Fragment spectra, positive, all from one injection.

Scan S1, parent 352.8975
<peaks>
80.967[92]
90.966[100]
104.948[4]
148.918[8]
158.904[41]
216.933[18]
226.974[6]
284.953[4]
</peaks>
Likely inorganic or metal-containing ion. (p = 0.80). Eluted at 7.4 min.

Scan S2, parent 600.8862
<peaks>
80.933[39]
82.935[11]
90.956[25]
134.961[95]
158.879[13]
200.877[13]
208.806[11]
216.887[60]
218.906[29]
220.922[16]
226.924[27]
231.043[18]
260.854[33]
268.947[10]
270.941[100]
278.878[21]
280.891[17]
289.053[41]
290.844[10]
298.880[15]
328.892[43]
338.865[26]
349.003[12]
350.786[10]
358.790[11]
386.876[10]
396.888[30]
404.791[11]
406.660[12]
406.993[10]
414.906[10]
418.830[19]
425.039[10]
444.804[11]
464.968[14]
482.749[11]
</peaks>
Likely inorganic or metal-containing ion. (p = 0.65). Eluted at 7.4 min.

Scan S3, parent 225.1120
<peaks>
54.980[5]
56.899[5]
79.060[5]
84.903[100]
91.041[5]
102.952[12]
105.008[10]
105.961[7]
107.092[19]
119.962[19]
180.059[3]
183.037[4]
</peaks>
Composition C12H17O4+; not identified further. A better scan would help confirm this. Some main peaks are unassigned, so the spectrum may be mixed. Eluted at 7.4 min.

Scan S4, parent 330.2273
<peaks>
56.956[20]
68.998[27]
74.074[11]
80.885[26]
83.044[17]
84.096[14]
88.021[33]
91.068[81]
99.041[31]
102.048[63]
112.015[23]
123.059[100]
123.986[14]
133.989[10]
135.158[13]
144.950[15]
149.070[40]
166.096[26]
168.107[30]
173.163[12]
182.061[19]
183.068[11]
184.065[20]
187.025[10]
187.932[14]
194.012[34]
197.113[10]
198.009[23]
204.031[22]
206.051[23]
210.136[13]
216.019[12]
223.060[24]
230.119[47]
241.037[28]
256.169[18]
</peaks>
Best ion formula, uncertain: C17H32NO5+. A better scan would help confirm this. Some main peaks are unassigned, so the spectrum may be mixed. Eluted at 7.4 min.

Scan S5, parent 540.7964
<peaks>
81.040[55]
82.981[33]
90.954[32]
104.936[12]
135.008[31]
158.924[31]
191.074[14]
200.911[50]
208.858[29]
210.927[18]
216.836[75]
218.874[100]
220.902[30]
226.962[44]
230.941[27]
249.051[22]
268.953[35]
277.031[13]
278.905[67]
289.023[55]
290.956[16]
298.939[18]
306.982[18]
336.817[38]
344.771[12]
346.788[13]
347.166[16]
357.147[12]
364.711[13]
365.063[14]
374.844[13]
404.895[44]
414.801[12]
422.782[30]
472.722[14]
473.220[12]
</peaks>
Likely inorganic or metal-containing ion. (p = 0.65). Eluted at 7.4 min.

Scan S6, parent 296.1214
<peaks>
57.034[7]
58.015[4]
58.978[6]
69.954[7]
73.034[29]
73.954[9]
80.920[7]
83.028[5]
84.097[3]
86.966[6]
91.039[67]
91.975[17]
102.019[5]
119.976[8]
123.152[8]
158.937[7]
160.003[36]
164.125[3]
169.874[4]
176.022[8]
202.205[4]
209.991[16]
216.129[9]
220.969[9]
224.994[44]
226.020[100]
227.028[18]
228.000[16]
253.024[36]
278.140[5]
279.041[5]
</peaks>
Composition C17H18N3S+; not identified further. A better scan would help confirm this. Some main peaks are unassigned, so the spectrum may be mixed. Eluted at 7.4 min.

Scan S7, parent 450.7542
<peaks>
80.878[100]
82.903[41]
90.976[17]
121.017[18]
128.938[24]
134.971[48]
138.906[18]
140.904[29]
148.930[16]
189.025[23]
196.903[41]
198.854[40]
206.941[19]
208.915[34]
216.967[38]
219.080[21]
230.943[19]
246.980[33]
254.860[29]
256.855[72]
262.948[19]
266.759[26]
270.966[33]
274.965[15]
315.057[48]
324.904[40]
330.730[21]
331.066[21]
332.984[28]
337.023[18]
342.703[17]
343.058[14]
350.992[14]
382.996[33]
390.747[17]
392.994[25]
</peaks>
Likely inorganic or metal-containing ion. (p = 0.65). Eluted at 7.4 min.

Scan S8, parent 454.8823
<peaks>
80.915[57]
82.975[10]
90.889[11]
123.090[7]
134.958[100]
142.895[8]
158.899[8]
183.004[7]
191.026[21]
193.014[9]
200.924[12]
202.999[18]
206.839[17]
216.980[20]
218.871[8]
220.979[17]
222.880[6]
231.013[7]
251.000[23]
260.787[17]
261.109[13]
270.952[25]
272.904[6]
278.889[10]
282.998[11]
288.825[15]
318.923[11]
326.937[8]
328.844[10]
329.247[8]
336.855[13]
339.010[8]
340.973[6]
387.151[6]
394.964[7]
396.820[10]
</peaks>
Likely inorganic or metal-containing ion. (p = 0.65). Eluted at 7.4 min.

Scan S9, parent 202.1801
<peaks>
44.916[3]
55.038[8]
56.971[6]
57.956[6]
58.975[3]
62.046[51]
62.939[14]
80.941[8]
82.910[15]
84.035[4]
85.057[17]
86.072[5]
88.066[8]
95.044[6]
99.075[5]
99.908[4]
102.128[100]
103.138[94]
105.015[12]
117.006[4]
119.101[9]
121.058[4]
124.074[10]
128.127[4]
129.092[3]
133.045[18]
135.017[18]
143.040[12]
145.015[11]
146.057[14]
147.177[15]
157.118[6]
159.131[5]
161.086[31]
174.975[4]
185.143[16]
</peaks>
C11H24NO2+; most likely C11H23NO2 as [M+H]+. No structure assigned. Some main peaks are unassigned, so the spectrum may be mixed. Eluted at 7.4 min.

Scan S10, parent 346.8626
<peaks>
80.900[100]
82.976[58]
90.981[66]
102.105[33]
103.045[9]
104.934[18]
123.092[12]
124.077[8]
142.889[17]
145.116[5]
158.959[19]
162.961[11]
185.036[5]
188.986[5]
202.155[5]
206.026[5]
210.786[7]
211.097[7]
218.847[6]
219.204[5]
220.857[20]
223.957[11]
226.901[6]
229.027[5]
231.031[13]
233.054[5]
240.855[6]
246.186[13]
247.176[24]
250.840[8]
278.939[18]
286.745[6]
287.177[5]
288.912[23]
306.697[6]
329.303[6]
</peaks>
Likely inorganic or metal-containing ion. (p = 0.65). Eluted at 7.4 min.

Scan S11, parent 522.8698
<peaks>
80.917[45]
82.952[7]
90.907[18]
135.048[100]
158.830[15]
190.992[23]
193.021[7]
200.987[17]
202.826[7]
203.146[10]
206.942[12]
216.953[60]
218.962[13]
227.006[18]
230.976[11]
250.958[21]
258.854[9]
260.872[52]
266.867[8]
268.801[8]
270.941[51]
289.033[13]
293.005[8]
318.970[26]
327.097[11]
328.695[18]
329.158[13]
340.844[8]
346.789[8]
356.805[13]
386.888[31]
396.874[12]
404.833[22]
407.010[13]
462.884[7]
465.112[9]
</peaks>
Likely inorganic or metal-containing ion. (p = 0.65). Eluted at 7.4 min.

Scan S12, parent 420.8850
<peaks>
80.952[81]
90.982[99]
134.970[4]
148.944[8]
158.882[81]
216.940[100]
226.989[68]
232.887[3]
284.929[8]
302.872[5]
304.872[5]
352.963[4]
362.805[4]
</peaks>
Likely inorganic or metal-containing ion. (p = 0.65). Eluted at 7.4 min.

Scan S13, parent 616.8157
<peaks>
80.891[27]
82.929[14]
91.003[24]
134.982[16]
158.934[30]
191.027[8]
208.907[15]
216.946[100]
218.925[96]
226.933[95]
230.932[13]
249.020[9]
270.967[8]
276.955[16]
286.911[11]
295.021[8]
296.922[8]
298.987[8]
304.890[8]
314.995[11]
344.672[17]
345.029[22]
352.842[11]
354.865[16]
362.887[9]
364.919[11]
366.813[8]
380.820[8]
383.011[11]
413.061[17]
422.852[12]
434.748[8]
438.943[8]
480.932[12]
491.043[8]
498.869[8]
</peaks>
Likely inorganic or metal-containing ion. A better scan would help confirm this. (p = 0.78). Eluted at 7.4 min.

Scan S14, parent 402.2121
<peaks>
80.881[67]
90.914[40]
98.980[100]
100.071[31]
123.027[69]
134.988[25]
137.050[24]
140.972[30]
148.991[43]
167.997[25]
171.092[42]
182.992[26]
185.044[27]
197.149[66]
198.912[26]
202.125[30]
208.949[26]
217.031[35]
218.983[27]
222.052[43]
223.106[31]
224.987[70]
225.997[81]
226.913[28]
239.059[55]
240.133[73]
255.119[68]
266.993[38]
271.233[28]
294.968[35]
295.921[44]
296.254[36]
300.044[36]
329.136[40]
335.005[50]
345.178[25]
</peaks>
Likely siloxane background ion. A better scan would help confirm this. (p = 0.93). Eluted at 7.4 min.

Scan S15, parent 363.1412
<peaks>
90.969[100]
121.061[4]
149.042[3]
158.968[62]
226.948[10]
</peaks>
Composition C17H24NaO7+; not identified further. Another ion of the same compound would help confirm this. Some main peaks are unassigned, so the spectrum may be mixed. Eluted at 7.4 min.

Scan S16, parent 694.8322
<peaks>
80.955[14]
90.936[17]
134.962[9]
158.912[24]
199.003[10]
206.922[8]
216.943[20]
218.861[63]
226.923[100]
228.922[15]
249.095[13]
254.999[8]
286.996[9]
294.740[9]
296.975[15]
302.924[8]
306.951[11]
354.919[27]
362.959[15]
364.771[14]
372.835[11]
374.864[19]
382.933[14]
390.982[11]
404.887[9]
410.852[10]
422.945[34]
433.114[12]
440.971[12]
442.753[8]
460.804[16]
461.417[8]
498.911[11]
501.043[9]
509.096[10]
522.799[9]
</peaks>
Likely inorganic or metal-containing ion. (p = 0.65). Eluted at 7.4 min.

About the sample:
Sample origin: Homo sapiens
Mass spectrometer: Orbitrap Eclipse
Preparation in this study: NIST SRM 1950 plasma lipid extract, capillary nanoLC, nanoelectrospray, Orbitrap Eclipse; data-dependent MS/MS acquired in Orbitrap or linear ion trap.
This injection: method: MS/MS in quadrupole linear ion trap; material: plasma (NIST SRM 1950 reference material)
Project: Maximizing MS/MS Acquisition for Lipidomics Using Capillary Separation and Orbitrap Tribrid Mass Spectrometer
